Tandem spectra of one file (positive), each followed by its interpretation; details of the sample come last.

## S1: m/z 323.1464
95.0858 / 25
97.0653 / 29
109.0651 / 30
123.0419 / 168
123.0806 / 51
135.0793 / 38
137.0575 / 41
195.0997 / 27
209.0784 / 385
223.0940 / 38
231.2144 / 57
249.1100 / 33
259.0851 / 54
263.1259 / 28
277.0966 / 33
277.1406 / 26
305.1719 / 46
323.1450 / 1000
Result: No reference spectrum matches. Tentative formulas, best first: C15H24NaO6+ 0.10. Fragments with one fitting formula: 109.0651 C7H9O+, 97.0653 C6H9O+, 95.0858 C7H11+. RT 366 s.

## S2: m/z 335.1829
95.0857 / 20 [C7H11+]
97.0650 / 21 [C6H9O+]
99.0443 / 14 [C5H7O2+]
107.0858 / 14 [C8H11+]
109.1011 / 14 [C8H13+]
121.1014 / 18
123.0805 / 56
137.0578 / 29 [C6H10NaO2+]
139.0753 / 14 [C8H11O2+]
179.0677 / 34 [C8H12NaO3+]
203.1043 / 142 [C11H16NaO2+]
221.1148 / 31 [C11H18NaO3+]
235.1303 / 25 [C12H20NaO3+]
247.1303 / 23 [C13H20NaO3+ (C4H8O2 lost)]
277.1410 / 90 [C14H22NaO4+ (C3H6O lost)]
317.1354 / 20
317.1715 / 100
335.1825 / 1000 [precursor]
Result: Ion C17H28NaO5+, likely [M+Na]+ of C17H28O5; structure open. Estimated probability 0.78. RT 367 s.

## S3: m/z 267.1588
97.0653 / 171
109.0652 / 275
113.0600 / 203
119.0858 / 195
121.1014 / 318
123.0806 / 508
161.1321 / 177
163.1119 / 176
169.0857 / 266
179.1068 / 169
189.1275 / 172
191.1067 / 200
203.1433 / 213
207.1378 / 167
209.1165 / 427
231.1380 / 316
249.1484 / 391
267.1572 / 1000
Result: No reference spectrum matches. No formula scored well. Losses from the precursor: H2O to 249.1484, 2 H2O to 231.1380, C2H4O2 to 207.1378, CH2O2 + H2O to 203.1433. Fragments with one fitting formula: 163.1119 C11H15O+, 119.0858 C9H11+, 113.0600 C6H9O2+, 109.0652 C7H9O+, 97.0653 C6H9O+. RT 371 s.

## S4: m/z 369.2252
97.0652 / 80 [C6H9O+]
121.1015 / 51
123.0418 / 111 [C5H8NaO2+]
123.0807 / 254
137.0574 / 56 [C6H10NaO2+]
137.0961 / 57
139.0747 / 89 [C8H11O2+]
155.0681 / 51 [C6H12NaO3+]
179.1051 / 78 [C9H16NaO2+]
181.0840 / 77 [C8H14NaO3+]
197.0783 / 68 [C8H14NaO4+]
197.1156 / 75 [C9H18NaO3+]
213.1099 / 62 [C9H18NaO4+]
223.0940 / 80 [C10H16NaO4+]
295.1520 / 81 [C14H24NaO5+ (C4H10O lost)]
311.1830 / 105 [C15H28NaO5+ (C3H6O lost)]
351.2141 / 90 [C18H32NaO5+ (H2O lost)]
369.2255 / 1000 [precursor]
Result: Best ion formula, uncertain: C18H34NaO6+. Estimated probability 0.63. RT 384 s.

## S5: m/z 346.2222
93.0704 / 143 [C7H9+]
95.0860 / 211 [C7H11+]
97.0652 / 1000 [C6H9O+]
99.0444 / 259 [C5H7O2+]
101.0601 / 297 [C5H9O2+]
107.0861 / 135 [C8H11+]
109.1015 / 202 [C8H13+]
111.0808 / 610 [C7H11O+]
113.0600 / 397 [C6H9O2+]
121.1014 / 402
123.0806 / 439
123.1171 / 160 [C9H15+]
125.0964 / 174 [C8H13O+]
127.0562 / 616
139.1117 / 174 [C9H15O+]
143.0874 / 718
151.1118 / 144 [C10H15O+]
153.0909 / 236 [C9H13O2+]
Result: Best ion formula, uncertain: C17H32NO6+. Estimated probability 0.71. RT 384 s.

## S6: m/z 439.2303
97.0653 / 428 [C6H9O+]
123.0416 / 711 [C5H8NaO2+]
123.0807 / 743
137.0577 / 415 [C6H10NaO2+]
179.1050 / 369 [C9H16NaO2+]
181.0838 / 525 [C8H14NaO3+]
193.0836 / 347 [C9H14NaO3+]
195.0994 / 344 [C9H16NaO3+]
209.0782 / 1000 [C9H14NaO4+]
211.0939 / 497 [C9H16NaO4+]
267.1191 / 891
295.1523 / 397 [C14H24NaO5+]
307.1517 / 736 [C15H24NaO5+]
325.1625 / 653 [C15H26NaO6+]
351.1768 / 774
365.1956 / 419 [C20H29O6+ (CH7NaO2 lost)]
371.1811 / 678
379.2086 / 645
Result: Ion C21H36NaO8+, likely [M+Na]+ of C21H36O8; structure open. Estimated probability 0.75. RT 386 s.

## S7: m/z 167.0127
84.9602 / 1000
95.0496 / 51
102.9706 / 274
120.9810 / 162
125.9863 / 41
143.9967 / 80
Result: Reads as inorganic or metal-containing ion. Estimated probability 0.80. RT 398 s.

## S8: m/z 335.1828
97.0653 / 22 [C6H9O+]
119.0858 / 13 [C9H11+]
121.1013 / 16
123.0806 / 72
133.1012 / 12 [C10H13+]
137.0962 / 19
139.0751 / 20 [C8H11O2+]
159.1167 / 14 [C12H15+]
163.0733 / 36 [C8H12NaO2+]
179.0679 / 101 [C8H12NaO3+]
179.1066 / 16 [C11H15O2+]
203.1043 / 38 [C11H16NaO2+]
221.1155 / 30 [C11H18NaO3+]
235.1306 / 29 [C12H20NaO3+]
261.1458 / 23 [C14H22NaO3+ (C3H6O2 lost)]
277.1408 / 155 [C14H22NaO4+ (C3H6O lost)]
317.1721 / 61 [C17H26NaO4+ (H2O lost)]
335.1827 / 1000 [precursor]
Result: Ion C17H28NaO5+, likely [M+Na]+ of C17H28O5; structure open. Estimated probability 0.79. RT 401 s.

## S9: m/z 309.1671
93.0704 / 77 [C7H9+]
95.0861 / 74 [C7H11+]
97.0652 / 88 [C6H9O+]
109.1016 / 135 [C8H13+]
111.0808 / 209 [C7H11O+]
113.0602 / 95 [C6H9O2+]
121.1012 / 114
123.0419 / 129 [C5H8NaO2+]
123.0807 / 421
137.0574 / 151 [C6H10NaO2+]
137.0961 / 95
153.0905 / 73 [C9H13O2+]
171.1015 / 76 [C9H15O3+]
179.1048 / 177 [C9H16NaO2+]
181.0839 / 100 [C8H14NaO3+]
223.0943 / 131 [C10H16NaO4+ (C5H10O lost)]
251.1263 / 99 [C12H20NaO4+ (C3H6O lost)]
309.1672 / 1000 [precursor]
Result: Ion C15H26NaO5+, likely [M+Na]+ of C15H26O5; structure open. Estimated probability 0.77. RT 403 s.

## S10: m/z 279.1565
80.9484 / 60
95.0858 / 19 [C7H11+]
109.1015 / 19 [C8H13+]
121.1013 / 59
123.0419 / 48 [C5H8NaO2+]
123.0806 / 236
128.0787 / 18
141.0910 / 51 [C8H13O2+]
149.0233 / 40
163.0729 / 56 [C8H12NaO2+]
163.1114 / 18 [C11H15O+]
179.1052 / 19 [C9H16NaO2+]
202.1156 / 55
203.1045 / 47 [C11H16NaO2+ (C3H8O2 lost)]
219.0567 / 42
221.1148 / 155 [C11H18NaO3+ (C3H6O lost)]
261.1448 / 74
279.1562 / 1000 [precursor]
Result: Best ion formula, uncertain: C14H24NaO4+. Estimated probability 0.62. RT 407 s.

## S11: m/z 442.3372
97.0651 / 66 [C6H9O+]
99.0809 / 51 [C6H11O+]
101.0600 / 22
109.1015 / 32
115.0758 / 102 [C6H11O2+]
117.0912 / 1000 [C6H13O2+]
121.1014 / 45
123.0804 / 86
137.0964 / 35
139.0753 / 21
149.0965 / 21
175.1329 / 384 [C9H19O3+]
179.1063 / 32
181.0850 / 33
233.1749 / 132 [C12H25O4+]
251.1858 / 56 [C12H27O5+]
310.1703 / 34
425.3104 / 149
Result: [M+NH4]+ of C21H44O8; probably PPG (7), CC(O)COC(C)COC(C)COC(C)COC(C)COC(C)COC(C)CO or a near isomer. Class: Organooxygen compounds. Estimated probability 0.78. RT 415 s.
Chance of each structure for C21H44O8 [M+NH4]+: PPG (7), CC(O)COC(C)COC(C)COC(C)COC(C)COC(C)COC(C)CO (0.43); OCCCOCCCOCCCOCCCOCCCOCCCOCCCO (0.10); CC(O)COCC(C)OCC(C)OCC(C)OCC(C)OCC(C)OCC(C)O (0.07); none of these (0.40)

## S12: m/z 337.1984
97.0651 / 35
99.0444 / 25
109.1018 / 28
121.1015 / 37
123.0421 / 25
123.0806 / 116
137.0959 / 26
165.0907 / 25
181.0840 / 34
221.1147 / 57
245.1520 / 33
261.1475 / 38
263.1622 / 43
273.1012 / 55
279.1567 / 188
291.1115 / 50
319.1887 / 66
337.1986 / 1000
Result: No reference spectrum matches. Tentative formulas, best first: C17H30NaO5+ 0.15. Losses from the precursor: H2O to 319.1887. Fragments with one fitting formula: 109.1018 C8H13+, 99.0444 C5H7O2+, 97.0651 C6H9O+. RT 419 s.

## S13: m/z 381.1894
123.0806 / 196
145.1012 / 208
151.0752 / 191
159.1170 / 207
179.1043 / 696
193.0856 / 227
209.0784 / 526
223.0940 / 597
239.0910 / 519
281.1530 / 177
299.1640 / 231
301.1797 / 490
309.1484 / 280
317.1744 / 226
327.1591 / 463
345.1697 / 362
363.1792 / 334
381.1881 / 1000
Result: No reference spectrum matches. No formula scored well. Losses from the precursor: H2O to 363.1792, 2 H2O to 345.1697, 3 H2O to 327.1591, CH2O2 + H2O to 317.1744. Fragments with one fitting formula: 159.1170 C12H15+, 145.1012 C11H13+. RT 420 s.

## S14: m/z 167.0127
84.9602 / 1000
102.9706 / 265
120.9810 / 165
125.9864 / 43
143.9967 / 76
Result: Reads as inorganic or metal-containing ion. Estimated probability 0.80. RT 422 s.

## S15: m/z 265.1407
107.0859 / 54 [C8H11+]
109.0651 / 31 [C7H9O+]
109.1016 / 48 [C8H13+]
119.0857 / 37 [C9H11+]
121.1013 / 42
123.0803 / 46
125.0963 / 43 [C8H13O+]
133.1013 / 23 [C10H13+]
137.0962 / 34
147.1167 / 26 [C11H15+]
149.1326 / 50 [C11H17+]
159.1170 / 24 [C12H15+]
189.1637 / 62
205.1222 / 27 [C13H17O2+ (H5NaO2 lost)]
207.1356 / 388 [C11H20NaO2+ (C2H2O2 lost)]
247.1315 / 30 [C13H20NaO3+ (H2O lost)]
247.1698 / 24
265.1413 / 1000 [precursor]
Result: Ion C13H22NaO4+, likely [M+Na]+ of C13H22O4; structure open. Another ion of the same compound would help confirm this. Estimated probability 0.83. RT 435 s.

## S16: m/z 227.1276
81.0704 / 90 [C6H9+]
90.9771 / 512
107.0859 / 107 [C8H11+]
109.0651 / 337 [C7H9O+]
111.0444 / 90 [C6H7O2+]
113.0600 / 151 [C6H9O2+]
121.1013 / 371
123.0806 / 1000
135.0804 / 180 [C9H11O+ (C3H8O3 lost)]
145.1013 / 92 [C11H13+ (CH6O4 lost)]
149.0961 / 315 [C10H13O+ (C2H6O3 lost)]
163.1117 / 190 [C11H15O+ (CH2O2 + H2O lost)]
169.0859 / 604 [C9H13O3+ (C3H6O lost)]
173.0961 / 69 [C12H13O+ (3 H2O lost)]
181.1779 / 72
191.1066 / 180 [C12H15O2+ (2 H2O lost)]
209.1529 / 144
227.1270 / 136 [precursor]
Result: Ion C12H19O4+, likely [M+H]+ of C12H18O4; structure open. Estimated probability 0.83. RT 436 s.

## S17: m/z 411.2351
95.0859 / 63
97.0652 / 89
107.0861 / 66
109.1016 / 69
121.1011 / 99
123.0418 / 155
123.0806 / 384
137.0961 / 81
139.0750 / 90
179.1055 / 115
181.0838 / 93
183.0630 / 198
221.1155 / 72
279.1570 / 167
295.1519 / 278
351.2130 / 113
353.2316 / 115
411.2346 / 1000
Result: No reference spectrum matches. Tentative formulas, best first: C20H36NaO7+ 0.24. Fragments with one fitting formula: 109.1016 C8H13+, 107.0861 C8H11+, 97.0652 C6H9O+, 95.0859 C7H11+. RT 442 s.

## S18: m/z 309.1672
95.0860 / 186 [C7H11+]
97.0652 / 169 [C6H9O+]
107.0859 / 167 [C8H11+]
109.1014 / 166 [C8H13+]
111.0808 / 327 [C7H11O+]
113.0601 / 325 [C6H9O2+]
121.1013 / 667
123.0806 / 954
137.0959 / 251
151.0753 / 153 [C9H11O2+]
153.0909 / 216 [C9H13O2+]
163.1113 / 221 [C11H15O+]
179.0682 / 150 [C8H12NaO3+]
235.1306 / 600 [C12H20NaO3+ (C3H6O2 lost)]
249.1456 / 205
251.1640 / 287 [C15H23O3+ (H3NaO2 lost)]
291.1955 / 198
309.1672 / 1000 [precursor]
Result: Ion C15H26NaO5+, likely [M+Na]+ of C15H26O5; structure open. Estimated probability 0.75. RT 445 s.

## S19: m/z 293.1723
95.0860 / 41 [C7H11+]
97.0653 / 47 [C6H9O+]
107.0856 / 30 [C8H11+]
109.1015 / 36 [C8H13+]
111.0806 / 22 [C7H11O+]
121.1015 / 38
123.0807 / 214
137.0962 / 37
139.0753 / 21 [C8H11O2+]
155.1067 / 32 [C9H15O2+]
175.1115 / 25 [C12H15O+]
205.1564 / 218 [C12H22NaO+ (C3H4O3 lost)]
217.1222 / 30
231.1720 / 85 [C14H24NaO+ (CH2O3 lost)]
235.1310 / 40 [C12H20NaO3+ (C3H6O lost)]
247.1668 / 51 [C14H24NaO2+ (CH2O2 lost)]
275.1618 / 190 [C15H24NaO3+ (H2O lost)]
293.1721 / 1000 [precursor]
Result: Ion C15H26NaO4+, likely [M+Na]+ of C15H26O4; structure open. This scan alone may not settle the call. Estimated probability 0.75. RT 454 s.

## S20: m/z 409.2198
97.0654 / 114 [C6H9O+]
121.1019 / 98
123.0421 / 133 [C5H8NaO2+]
123.0807 / 336
137.0964 / 104
139.0752 / 140 [C8H11O2+]
179.1055 / 114 [C9H16NaO2+]
213.1091 / 99
217.1205 / 103 [C12H18NaO2+]
237.1098 / 264 [C11H18NaO4+]
257.1519 / 113 [C15H22NaO2+]
271.1515 / 105 [C12H24NaO5+]
275.1624 / 111 [C15H24NaO3+]
277.1413 / 101 [C14H22NaO4+]
295.1520 / 139 [C14H24NaO5+]
335.1841 / 138 [C17H28NaO5+ (C3H6O2 lost)]
349.1986 / 1000 [C18H30NaO5+ (C2H4O2 lost)]
351.2135 / 240
Result: Ion C20H34NaO7+, likely [M+Na]+ of C20H34O7; structure open. Estimated probability 0.87. RT 458 s.

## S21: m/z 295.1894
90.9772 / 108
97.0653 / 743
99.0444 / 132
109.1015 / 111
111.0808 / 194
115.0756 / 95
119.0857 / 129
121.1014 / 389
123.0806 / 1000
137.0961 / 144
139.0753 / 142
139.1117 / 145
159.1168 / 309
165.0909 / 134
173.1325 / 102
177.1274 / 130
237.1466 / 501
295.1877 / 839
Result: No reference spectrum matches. No formula scored well. Fragments with one fitting formula: 173.1325 C13H17+, 159.1168 C12H15+, 139.1117 C9H15O+, 119.0857 C9H11+, 115.0756 C6H11O2+, 111.0808 C7H11O+, 109.1015 C8H13+, 99.0444 C5H7O2+, 97.0653 C6H9O+. RT 460 s.

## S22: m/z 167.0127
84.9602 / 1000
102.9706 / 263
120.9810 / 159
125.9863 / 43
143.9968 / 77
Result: Reads as inorganic or metal-containing ion. Estimated probability 0.80. RT 465 s.

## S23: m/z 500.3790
89.0603 / 52 [C4H9O2+ from *COC(C)CO]
97.0654 / 107 [C6H9O+]
99.0449 / 36
99.0806 / 71 [C6H11O+]
101.0601 / 32
101.0964 / 51 [C6H13O+]
111.0811 / 42 [C7H11O+]
115.0756 / 179 [C6H11O2+]
117.0912 / 1000 [C6H13O2+]
121.1014 / 50
123.0807 / 145
127.0560 / 49
167.1070 / 35
169.0861 / 34
175.1329 / 447 [C9H19O3+]
233.1747 / 203 [C12H25O4+]
291.2163 / 42
483.3523 / 83
Result: Likely PPG (8), CC(O)COC(C)COC(C)COC(C)COC(C)COC(C)COC(C)COC(C)CO (C24H50O9, [M+NH4]+). Class: Organooxygen compounds. Estimated probability 0.74. RT 466 s.
Chance of each structure for C24H50O9 [M+NH4]+: PPG (8), CC(O)COC(C)COC(C)COC(C)COC(C)COC(C)COC(C)COC(C)CO (0.74); OCCCOCCCOCCCOCCCOCCCOCCCOCCCOCCCO (0.05); CC(O)COC(C)COC(C)COC(C)COCC(C)OCC(C)OCC(C)OCC(C)O (0.04); none of these (0.17)

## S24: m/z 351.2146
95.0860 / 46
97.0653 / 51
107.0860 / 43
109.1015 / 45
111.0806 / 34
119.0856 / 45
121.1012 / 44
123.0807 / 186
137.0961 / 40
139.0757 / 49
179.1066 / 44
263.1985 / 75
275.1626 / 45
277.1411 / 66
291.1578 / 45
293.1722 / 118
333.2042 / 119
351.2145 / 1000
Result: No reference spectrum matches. Tentative formulas, best first: C18H32NaO5+ 0.29. Losses from the precursor: H2O to 333.2042. Fragments with one fitting formula: 139.0757 C8H11O2+, 119.0856 C9H11+, 111.0806 C7H11O+, 109.1015 C8H13+, 107.0860 C8H11+, 97.0653 C6H9O+, 95.0860 C7H11+. RT 467 s.

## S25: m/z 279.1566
80.9484 / 106
95.0859 / 23 [C7H11+]
107.0858 / 23 [C8H11+]
109.1018 / 33 [C8H13+]
121.1014 / 33
123.0807 / 90
123.1169 / 20 [C9H15+]
133.1013 / 18 [C10H13+]
135.0803 / 25 [C9H11O+]
137.0959 / 23
149.0236 / 61
161.1324 / 18 [C12H17+]
163.1116 / 25 [C11H15O+]
203.1432 / 23 [C14H19O+ (H5NaO3 lost)]
205.1205 / 37 [C11H18NaO2+ (C3H6O2 lost)]
219.0567 / 63
221.1532 / 21 [C14H21O2+ (H3NaO2 lost)]
279.1566 / 1000 [precursor]
Result: Ion C14H24NaO4+, likely [M+Na]+ of C14H24O4; structure open. Another ion of the same compound would help confirm this. Estimated probability 0.83. RT 470 s.

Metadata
Source given for the study: environmental samples
MS platform: Q Exactive
Method: positive mode
Title: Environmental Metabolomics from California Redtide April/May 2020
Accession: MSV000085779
